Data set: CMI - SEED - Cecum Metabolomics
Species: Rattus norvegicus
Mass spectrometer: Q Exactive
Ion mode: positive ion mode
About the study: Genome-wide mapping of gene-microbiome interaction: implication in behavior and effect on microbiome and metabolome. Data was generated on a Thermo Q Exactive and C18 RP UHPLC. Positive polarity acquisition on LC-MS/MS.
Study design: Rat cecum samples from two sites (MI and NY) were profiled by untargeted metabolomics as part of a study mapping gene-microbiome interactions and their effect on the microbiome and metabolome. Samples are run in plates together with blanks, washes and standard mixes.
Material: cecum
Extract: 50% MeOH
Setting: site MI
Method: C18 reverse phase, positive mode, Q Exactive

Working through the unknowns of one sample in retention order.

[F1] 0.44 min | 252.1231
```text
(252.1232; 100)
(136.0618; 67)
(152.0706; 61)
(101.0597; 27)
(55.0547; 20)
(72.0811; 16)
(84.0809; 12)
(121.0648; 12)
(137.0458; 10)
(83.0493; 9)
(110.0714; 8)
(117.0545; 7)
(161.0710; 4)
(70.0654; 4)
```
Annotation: Ion formula C13H18NO4+; adduct and structure open.
Peak assignments: 252.1232: C13H18NO4+ precursor | 152.0706: C8H10NO2+ | 121.0648: C8H9O+ | 117.0545: C5H9O3+ | 101.0597: C5H9O2+ | 84.0809: C5H10N+ | 83.0493: C5H7O+ | 72.0811: C4H10N+ | 70.0654: C4H8N+ | 55.0547: C4H7+

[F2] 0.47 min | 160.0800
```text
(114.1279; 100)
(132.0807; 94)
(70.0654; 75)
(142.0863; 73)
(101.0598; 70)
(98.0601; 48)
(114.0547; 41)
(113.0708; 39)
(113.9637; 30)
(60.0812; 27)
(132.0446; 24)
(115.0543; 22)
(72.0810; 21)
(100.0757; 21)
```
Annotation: By mass alone: 100.0757 C5H10NO+, 98.0601 C5H8NO+, 72.0810 C4H10N+, 70.0654 C4H8N+, 60.0812 C3H10N+. Often a marker: 70.0654 (proline immonium); isomers are possible.

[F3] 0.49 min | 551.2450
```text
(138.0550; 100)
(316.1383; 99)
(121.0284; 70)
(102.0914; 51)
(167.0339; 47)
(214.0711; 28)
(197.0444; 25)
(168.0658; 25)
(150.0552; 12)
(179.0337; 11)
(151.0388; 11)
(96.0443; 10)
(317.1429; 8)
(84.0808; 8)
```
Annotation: Ranked ion formulas (unconfirmed): C23H39N2O13+ (91% of fragment height). Assuming C23H39N2O13+: main product ions: 316.1383 C14H22NO7+, 214.0711 C9H12NO5+, 197.0444 C9H9O5+, 179.0337 C9H7O4+, 168.0658 C8H10NO3+, 167.0339 C8H7O4+, 151.0388 C8H7O3+, 150.0552 C8H8NO2+, 138.0550 C7H8NO2+, 121.0284 C7H5O2+, 102.0914 C5H12NO+, 96.0443 C5H6NO+, 84.0808 C5H10N+.

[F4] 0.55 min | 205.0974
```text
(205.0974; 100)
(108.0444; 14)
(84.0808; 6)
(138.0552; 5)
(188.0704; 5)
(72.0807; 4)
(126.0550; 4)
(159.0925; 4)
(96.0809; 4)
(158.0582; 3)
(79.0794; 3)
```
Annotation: Likely Tryptophan, NC(Cc1c[nH]c2ccccc12)C(=O)O (C11H12N2O2, [M+H]+).
Peak assignments: 205.0974: C11H13N2O2+ precursor | 188.0704: C11H10NO2+ loss of NH3 | 159.0925: C10H11N2+ tryptophan immonium | 138.0552: C7H8NO2+ loss of C4H5N | 126.0550: C6H8NO2+ loss of C5H5N | 108.0444: C6H6NO+ loss of C5H7NO | 96.0809: C6H10N+ | 84.0808: C5H10N+
Ranked candidates for C11H12N2O2 [M+H]+: Tryptophan, NC(Cc1c[nH]c2ccccc12)C(=O)O 0.75 | other 0.25

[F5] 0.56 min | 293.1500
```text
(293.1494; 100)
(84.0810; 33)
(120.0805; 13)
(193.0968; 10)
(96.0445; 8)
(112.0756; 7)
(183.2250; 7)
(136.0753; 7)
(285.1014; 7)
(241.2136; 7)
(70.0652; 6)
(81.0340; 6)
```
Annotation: Ion formula probably C15H21N2O4+.
Peak assignments: 293.1494: C15H21N2O4+ precursor | 193.0968: C10H13N2O2+ | 136.0753: C8H10NO+ | 120.0805: C8H10N+ | 112.0756: C6H10NO+ | 96.0445: C5H6NO+ | 84.0810: C5H10N+ | 81.0340: C5H5O+ | 70.0652: C4H8N+

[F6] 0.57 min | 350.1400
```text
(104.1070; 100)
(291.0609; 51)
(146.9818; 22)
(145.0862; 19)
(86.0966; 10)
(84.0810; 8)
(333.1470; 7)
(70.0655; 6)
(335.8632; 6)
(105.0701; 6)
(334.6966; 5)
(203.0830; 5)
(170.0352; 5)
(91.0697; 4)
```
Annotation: By mass alone: 145.0862 C7H13O3+, 105.0701 C8H9+, 104.1070 C5H14NO+, 86.0966 C5H12N+, 84.0810 C5H10N+, 70.0655 C4H8N+. Often a marker: 104.1070 (choline); isomers are possible.

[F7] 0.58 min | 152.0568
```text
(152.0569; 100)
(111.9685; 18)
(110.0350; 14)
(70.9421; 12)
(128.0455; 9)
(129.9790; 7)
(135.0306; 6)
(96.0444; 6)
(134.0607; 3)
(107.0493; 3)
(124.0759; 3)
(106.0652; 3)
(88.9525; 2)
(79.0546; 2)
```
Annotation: Ion formula C5H6N5O+; adduct and structure open.

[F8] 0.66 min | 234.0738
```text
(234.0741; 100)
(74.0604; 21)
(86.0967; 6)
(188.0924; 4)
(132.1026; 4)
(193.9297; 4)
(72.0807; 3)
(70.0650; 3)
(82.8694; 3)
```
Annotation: Ion formula probably C10H13NNaO4+. This ion alone may not settle the call.
Peak assignments: 234.0741: C10H13NNaO4+ precursor | 74.0604: C3H8NO+ | 72.0807: C4H10N+ | 70.0650: C4H8N+
